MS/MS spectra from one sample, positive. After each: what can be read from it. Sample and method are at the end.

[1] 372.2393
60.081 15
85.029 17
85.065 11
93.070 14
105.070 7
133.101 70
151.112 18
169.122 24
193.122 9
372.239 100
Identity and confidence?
C19H34NO6+; most likely C19H33NO6 as [M+H]+. No structure assigned. This scan alone may not settle the call. RT 2.5 min.
Assigned peaks: 60.081 C3H10N+; 85.029 C4H5O2+; 85.065 C5H9O+; 93.070 C7H9+; 105.070 C8H9+; 133.101 C10H13+; 151.112 C10H15O+; 169.122 C10H17O2+; 193.122 C12H17O2+; 372.239 C19H34NO6+ (precursor)

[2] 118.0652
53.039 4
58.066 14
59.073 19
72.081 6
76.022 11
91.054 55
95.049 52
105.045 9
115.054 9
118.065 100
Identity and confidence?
Ion formula C8H8N+; adduct and structure open. RT 2.6 min.

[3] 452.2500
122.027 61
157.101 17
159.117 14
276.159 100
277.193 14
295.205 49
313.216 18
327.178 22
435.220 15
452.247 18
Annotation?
C24H38NO5S+; most likely C24H37NO5S as [M+H]+. No structure assigned. RT 2.9 min.
Assigned peaks: 122.027 C3H8NO2S+; 157.101 C12H13+; 159.117 C12H15+; 276.159 C16H22NO3+; 295.205 C21H27O+; 313.216 C21H29O2+; 327.178 C21H27OS+; 435.220 C24H35O5S+; 452.247 C24H38NO5S+ (precursor)

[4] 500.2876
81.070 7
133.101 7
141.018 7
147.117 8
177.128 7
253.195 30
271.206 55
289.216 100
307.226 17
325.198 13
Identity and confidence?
C25H42NO9+; most likely C25H38O9 as [M+NH4]+. No structure assigned. This scan alone may not settle the call. RT 3.1 min.
Structure candidates for C25H38O9 [M+NH4]+, most likely first: 30% 11-beta-hydroxyandrosterone-3-glucuronide, CC12CC(O)C3C(CCC4CC(OC5OC(C(=O)O)C(O)C(O)C5O)CCC43C)C1CCC2=O; 5% CC12CCC3C(CCC4CC(OC5OC(C(=O)O)C(O)C(O)C5O)CC(O)C43C)C1CCC2=O; 65% other
Assigned peaks: 81.070 C6H9+; 133.101 C10H13+; 141.018 C6H5O4+; 147.117 C11H15+; 177.128 C12H17O+; 253.195 C19H25+; 271.206 C19H27O+; 289.216 C19H29O2+; 307.226 C19H31O3+

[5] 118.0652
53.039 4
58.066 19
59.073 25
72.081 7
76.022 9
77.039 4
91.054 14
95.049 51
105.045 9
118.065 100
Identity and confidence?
Ion formula C8H8N+; adduct and structure open. RT 3.1 min.

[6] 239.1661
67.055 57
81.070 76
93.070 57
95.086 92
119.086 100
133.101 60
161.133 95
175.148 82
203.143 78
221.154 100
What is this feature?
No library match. No confident formula. Small ions: 161.133 C12H17+, 133.101 C10H13+, 119.086 C9H11+, 95.086 C7H11+, 93.070 C7H9+, 81.070 C6H9+, 67.055 C5H7+. RT 2.9 min.

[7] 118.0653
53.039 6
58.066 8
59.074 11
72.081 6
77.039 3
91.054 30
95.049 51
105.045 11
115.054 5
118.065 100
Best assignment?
Ion formula C8H8N+; adduct and structure open. RT 2.9 min.

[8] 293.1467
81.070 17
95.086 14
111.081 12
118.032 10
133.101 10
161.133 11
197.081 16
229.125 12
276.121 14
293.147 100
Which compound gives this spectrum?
Ion formula probably C13H22N2NaO4+. This ion alone may not settle the call. RT 3.0 min.
Assigned peaks: 81.070 C6H9+; 95.086 C7H11+; 111.081 C7H11O+; 133.101 C10H13+; 161.133 C12H17+; 197.081 C10H13O4+; 276.121 C13H19NNaO4+; 293.147 C13H22N2NaO4+ (precursor)

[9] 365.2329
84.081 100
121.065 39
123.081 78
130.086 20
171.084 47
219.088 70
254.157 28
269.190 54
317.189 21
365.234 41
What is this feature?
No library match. No confident formula. Small ions: 130.086 C6H12NO2+, 123.081 C8H11O+, 121.065 C8H9O+, 84.081 C5H10N+. RT 3.0 min.

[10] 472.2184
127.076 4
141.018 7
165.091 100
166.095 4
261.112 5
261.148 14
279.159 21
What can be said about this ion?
Likely alpha-CEHC glucuronide, Cc1c(C)c2c(c(C)c1OC1OC(C(=O)O)C(O)C(O)C1O)CCC(C)(CCC(=O)O)O2 or a close isomer (C22H30O10, [M+NH4]+). Likely class: Organooxygen compounds. RT 3.1 min.
Structure candidates for C22H30O10 [M+NH4]+, most likely first: 36% alpha-CEHC glucuronide, Cc1c(C)c2c(c(C)c1OC1OC(C(=O)O)C(O)C(O)C1O)CCC(C)(CCC(=O)O)O2; 64% other
Assigned peaks: 141.018 C6H5O4+; 165.091 C10H13O2+; 261.112 C15H17O4+; 261.148 C16H21O3+; 279.159 C16H23O4+

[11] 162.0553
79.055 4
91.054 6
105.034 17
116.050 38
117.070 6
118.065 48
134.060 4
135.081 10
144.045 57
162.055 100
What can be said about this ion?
C9H8NO2+; most likely C9H7NO2 as [M+H]+. No structure assigned. This scan alone may not settle the call. RT 2.6 min.
Structure candidates for C9H7NO2 [M+H]+, most likely first: 6% 2,8-Quinolinediol, O=c1ccc2cccc(O)c2[nH]1; 4% quinoline-2,6-diol, Oc1ccc2nc(O)ccc2c1; 4% 3-hydroxy-1H-quinolin-2-one, O=c1[nH]c2ccccc2cc1O; 86% other
Assigned peaks: 79.055 C6H7+; 91.054 C7H7+; 105.034 C7H5O+; 116.050 C8H6N+; 118.065 C8H8N+; 134.060 C8H8NO+; 144.045 C9H6NO+; 162.055 C9H8NO2+ (precursor)

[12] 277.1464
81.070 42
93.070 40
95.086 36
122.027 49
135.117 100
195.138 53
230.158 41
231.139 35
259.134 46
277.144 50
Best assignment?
Ion formula probably C16H21O4+. RT 2.9 min.
Assigned peaks: 81.070 C6H9+; 93.070 C7H9+; 95.086 C7H11+; 135.117 C10H15+; 195.138 C12H19O2+; 231.139 C15H19O2+; 259.134 C16H19O3+; 277.144 C16H21O4+ (precursor)

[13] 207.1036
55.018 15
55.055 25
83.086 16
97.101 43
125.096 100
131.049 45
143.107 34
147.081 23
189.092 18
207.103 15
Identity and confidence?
C12H15O3+; most likely C12H14O3 as [M+H]+. No structure assigned. RT 2.7 min.
Assigned peaks: 55.018 C3H3O+; 55.055 C4H7+; 83.086 C6H11+; 125.096 C8H13O+; 131.049 C9H7O+; 147.081 C10H11O+; 207.103 C12H15O3+ (precursor)

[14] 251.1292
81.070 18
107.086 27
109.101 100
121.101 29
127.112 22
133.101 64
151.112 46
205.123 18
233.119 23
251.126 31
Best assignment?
Ion formula C14H19O4+; adduct and structure open. This scan alone may not settle the call. RT 2.6 min.
Assigned peaks: 81.070 C6H9+; 107.086 C8H11+; 109.101 C8H13+; 121.101 C9H13+; 127.112 C8H15O+; 133.101 C10H13+; 151.112 C10H15O+; 205.123 C13H17O2+; 233.119 C14H17O3+; 251.126 C14H19O4+ (precursor)

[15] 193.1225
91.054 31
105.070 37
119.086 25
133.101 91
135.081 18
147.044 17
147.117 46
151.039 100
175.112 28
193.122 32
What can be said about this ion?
Ion formula C12H17O2+; adduct and structure open. May be an in-source fragment. RT 2.6 min.
Assigned peaks: 91.054 C7H7+; 105.070 C8H9+; 119.086 C9H11+; 133.101 C10H13+; 135.081 C9H11O+; 147.117 C11H15+; 175.112 C12H15O+; 193.122 C12H17O2+ (precursor)

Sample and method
Organism or sample type: Homo sapiens
Mass spectrometer: Q Exactive
Method: C18 positive ESI, Q Exactive
Material: urine
Clinical group: healthy
Extract: methanol
Project: Amerindians UrbanizationGradient
